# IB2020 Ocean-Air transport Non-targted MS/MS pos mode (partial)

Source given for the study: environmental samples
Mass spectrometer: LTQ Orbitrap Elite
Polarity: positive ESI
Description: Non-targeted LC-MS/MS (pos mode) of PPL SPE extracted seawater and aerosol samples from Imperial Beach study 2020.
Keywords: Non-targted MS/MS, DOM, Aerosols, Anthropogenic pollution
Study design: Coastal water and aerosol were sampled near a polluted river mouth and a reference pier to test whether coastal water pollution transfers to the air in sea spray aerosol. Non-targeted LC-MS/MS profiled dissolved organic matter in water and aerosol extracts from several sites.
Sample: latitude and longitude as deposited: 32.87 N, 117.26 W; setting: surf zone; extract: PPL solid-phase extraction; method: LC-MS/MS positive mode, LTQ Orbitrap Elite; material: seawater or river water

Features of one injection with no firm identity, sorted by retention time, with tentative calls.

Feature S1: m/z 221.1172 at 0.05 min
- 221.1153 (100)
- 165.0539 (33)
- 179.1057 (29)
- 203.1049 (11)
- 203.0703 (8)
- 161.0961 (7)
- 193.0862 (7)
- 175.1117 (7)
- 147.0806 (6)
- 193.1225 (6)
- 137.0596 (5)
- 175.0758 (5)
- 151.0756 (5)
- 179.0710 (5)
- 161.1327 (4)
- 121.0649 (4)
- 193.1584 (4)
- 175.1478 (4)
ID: Likely formula C13H16O3 ([M+H]+, ion C13H17O3+).
Fragment ions: 121.0649 C8H9O+; 137.0596 C8H9O2+; 147.0806 C10H11O+; 151.0756 C9H11O2+; 161.0961 C11H13O+; 165.0539 C9H9O3+; 175.1117 C12H15O+; 179.1057 C11H15O2+; 193.1225 C12H17O2+; 203.1049 C13H15O2+; 221.1153 C13H17O3+ (precursor)

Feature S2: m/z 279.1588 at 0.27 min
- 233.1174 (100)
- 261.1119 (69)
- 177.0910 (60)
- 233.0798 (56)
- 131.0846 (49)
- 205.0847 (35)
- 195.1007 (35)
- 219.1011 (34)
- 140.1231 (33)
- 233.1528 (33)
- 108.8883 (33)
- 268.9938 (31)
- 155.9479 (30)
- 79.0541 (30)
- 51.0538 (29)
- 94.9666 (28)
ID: The ion is C16H23O4+.

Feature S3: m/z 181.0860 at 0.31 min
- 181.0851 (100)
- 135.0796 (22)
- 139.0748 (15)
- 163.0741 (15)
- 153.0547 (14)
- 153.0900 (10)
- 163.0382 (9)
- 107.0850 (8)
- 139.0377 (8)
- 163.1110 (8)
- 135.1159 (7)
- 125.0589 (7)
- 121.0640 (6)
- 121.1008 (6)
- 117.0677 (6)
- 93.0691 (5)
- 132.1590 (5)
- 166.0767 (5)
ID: Likely formula C10H12O3 ([M+H]+, ion C10H13O3+).
Structure candidates for C10H12O3 [M+H]+, most likely first: 11% COc1ccc(CCC(=O)O)cc1; 89% none of these
Fragment ions: 93.0691 C7H9+; 107.0850 C8H11+; 121.0640 C8H9O+; 125.0589 C7H9O2+; 135.0796 C9H11O+; 139.0377 C7H7O3+; 139.0748 C8H11O2+; 153.0547 C8H9O3+; 153.0900 C9H13O2+; 163.0741 C10H11O2+; 181.0851 C10H13O3+ (precursor)

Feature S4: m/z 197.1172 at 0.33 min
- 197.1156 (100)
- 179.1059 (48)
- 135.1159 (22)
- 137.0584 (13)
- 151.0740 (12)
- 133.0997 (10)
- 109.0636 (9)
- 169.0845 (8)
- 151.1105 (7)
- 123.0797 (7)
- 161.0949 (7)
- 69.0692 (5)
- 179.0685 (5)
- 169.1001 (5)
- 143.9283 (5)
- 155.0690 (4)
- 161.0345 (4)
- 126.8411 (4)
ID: [M+H]+ of C11H16O3; best candidate, uncertain: Loliolide, CC1(C)CC(O)CC2(C)OC(=O)C=C12.
Structure candidates for C11H16O3 [M+H]+, most likely first: 58% Loliolide, CC1(C)CC(O)CC2(C)OC(=O)C=C12; 42% none of these
Fragment ions: 69.0692 C5H9+; 109.0636 C7H9O+; 123.0797 C8H11O+; 133.0997 C10H13+; 135.1159 C10H15+; 137.0584 C8H9O2+; 151.0740 C9H11O2+; 151.1105 C10H15O+; 155.0690 C8H11O3+; 161.0949 C11H13O+; 169.0845 C9H13O3+; 179.1059 C11H15O2+; 197.1156 C11H17O3+ (precursor)

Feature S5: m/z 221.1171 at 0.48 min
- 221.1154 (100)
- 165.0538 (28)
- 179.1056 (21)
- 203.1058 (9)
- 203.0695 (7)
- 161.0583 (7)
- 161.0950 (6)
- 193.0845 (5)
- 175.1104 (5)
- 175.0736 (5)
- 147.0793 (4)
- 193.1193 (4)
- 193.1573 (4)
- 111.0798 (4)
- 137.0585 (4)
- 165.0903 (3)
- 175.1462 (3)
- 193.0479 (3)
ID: Likely formula C13H16O3 ([M+H]+, ion C13H17O3+).
Fragment ions: 111.0798 C7H11O+; 137.0585 C8H9O2+; 147.0793 C10H11O+; 161.0583 C10H9O2+; 161.0950 C11H13O+; 165.0538 C9H9O3+; 165.0903 C10H13O2+; 175.1104 C12H15O+; 179.1056 C11H15O2+; 193.0845 C11H13O3+; 203.1058 C13H15O2+; 221.1154 C13H17O3+ (precursor)

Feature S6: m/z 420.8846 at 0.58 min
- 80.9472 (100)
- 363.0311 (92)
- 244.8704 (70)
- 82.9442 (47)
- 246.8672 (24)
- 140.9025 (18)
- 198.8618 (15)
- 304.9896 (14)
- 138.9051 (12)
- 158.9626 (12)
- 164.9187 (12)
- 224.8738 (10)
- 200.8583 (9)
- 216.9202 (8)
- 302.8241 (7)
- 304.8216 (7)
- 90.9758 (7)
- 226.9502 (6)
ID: Likely inorganic or metal-containing ion.

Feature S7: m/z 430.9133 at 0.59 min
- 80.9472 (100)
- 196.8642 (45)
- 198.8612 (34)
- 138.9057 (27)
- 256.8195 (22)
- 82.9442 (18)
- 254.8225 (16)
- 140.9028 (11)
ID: Likely inorganic or metal-containing ion.

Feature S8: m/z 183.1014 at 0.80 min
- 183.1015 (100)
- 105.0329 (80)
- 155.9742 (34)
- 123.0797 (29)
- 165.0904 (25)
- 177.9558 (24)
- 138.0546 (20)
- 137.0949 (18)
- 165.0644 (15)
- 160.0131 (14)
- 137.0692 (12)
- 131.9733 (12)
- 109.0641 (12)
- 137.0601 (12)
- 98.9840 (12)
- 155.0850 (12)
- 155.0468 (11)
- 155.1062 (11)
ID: Likely formula C10H14O3 ([M+H]+, ion C10H15O3+).
Fragment ions: 105.0329 C7H5O+; 109.0641 C7H9O+; 123.0797 C8H11O+; 137.0601 C8H9O2+; 137.0949 C9H13O+; 155.1062 C9H15O2+; 165.0904 C10H13O2+; 183.1015 C10H15O3+ (precursor)

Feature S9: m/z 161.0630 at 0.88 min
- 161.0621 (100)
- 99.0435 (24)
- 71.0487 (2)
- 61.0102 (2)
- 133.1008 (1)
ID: Best ion formula, uncertain: C7H13O2S+.
Structure candidates for C7H13O2S [M]+, most likely first: 10% [(E)-4-methoxy-4-oxobut-2-enyl]-dimethylsulfanium, COC(=O)C=CC[S+](C)C; 5% C=C(C[S+](C)C)C(=O)OC (in silico); 4% CC(=O)C(=O)CC[S+](C)C (in silico); 81% none of these
Fragment ions: 61.0102 C2H5S+; 71.0487 C4H7O+; 99.0435 C5H7O2+; 161.0621 C7H13O2S+ (precursor)

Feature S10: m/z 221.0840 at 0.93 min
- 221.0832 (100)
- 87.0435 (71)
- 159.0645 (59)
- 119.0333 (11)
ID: Best ion formula, uncertain: C9H17O4S+.
Structure candidates for C9H17O4S [M]+, most likely first: 10% COC(=O)CC(=O)OCCC[S+](C)C (in silico); 3% C[S+](C)CCCOC(=O)CCC(=O)O (in silico); 87% none of these
Fragment ions: 87.0435 C4H7O2+; 119.0333 C4H7O4+; 159.0645 C7H11O4+; 221.0832 C9H17O4S+ (precursor)

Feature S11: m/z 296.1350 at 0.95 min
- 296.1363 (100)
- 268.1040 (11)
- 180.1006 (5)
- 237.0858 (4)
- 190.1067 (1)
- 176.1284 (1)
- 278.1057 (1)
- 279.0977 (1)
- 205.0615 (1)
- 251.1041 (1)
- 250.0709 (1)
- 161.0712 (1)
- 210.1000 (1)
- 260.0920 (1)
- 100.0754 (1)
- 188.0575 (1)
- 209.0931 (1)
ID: Neutral losses: C2H4 to 268.1040. Small ions: 100.0754 C5H10NO+.

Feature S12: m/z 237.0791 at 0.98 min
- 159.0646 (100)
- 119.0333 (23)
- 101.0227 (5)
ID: Tentative formulas, best first: C9H17O5S+ 0.86. If right, neutral C9H16O5S, [M+H]+. Assuming C9H17O5S+: peaks explained: 159.0646 C7H11O4+, 119.0333 C4H7O4+, 101.0227 C4H5O3+.

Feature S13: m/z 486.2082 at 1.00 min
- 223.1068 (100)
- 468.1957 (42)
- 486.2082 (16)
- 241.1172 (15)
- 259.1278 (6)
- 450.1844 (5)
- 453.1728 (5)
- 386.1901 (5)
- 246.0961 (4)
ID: Best ion formula, uncertain: C21H32N3O10+.
Fragment ions: 223.1068 C11H15N2O3+; 241.1172 C11H17N2O4+; 246.0961 C10H16NO6+; 259.1278 C11H19N2O5+; 386.1901 C17H28N3O7+; 450.1844 C21H28N3O8+; 468.1957 C21H30N3O9+; 486.2082 C21H32N3O10+ (precursor)

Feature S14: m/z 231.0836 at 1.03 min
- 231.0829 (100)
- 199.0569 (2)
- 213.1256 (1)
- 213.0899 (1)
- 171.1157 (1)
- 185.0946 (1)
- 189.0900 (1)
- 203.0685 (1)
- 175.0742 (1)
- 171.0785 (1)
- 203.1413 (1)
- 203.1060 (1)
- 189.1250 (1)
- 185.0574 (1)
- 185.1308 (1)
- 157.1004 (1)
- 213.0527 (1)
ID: The ion is C8H16NaO6+. Another ion of the same compound would help confirm this.

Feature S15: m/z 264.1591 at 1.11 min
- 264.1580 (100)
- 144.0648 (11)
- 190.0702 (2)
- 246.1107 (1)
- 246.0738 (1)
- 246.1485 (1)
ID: Best ion formula, uncertain: C15H22NO3+.
Fragment ions: 144.0648 C6H10NO3+; 246.1485 C15H20NO2+; 264.1580 C15H22NO3+ (precursor)
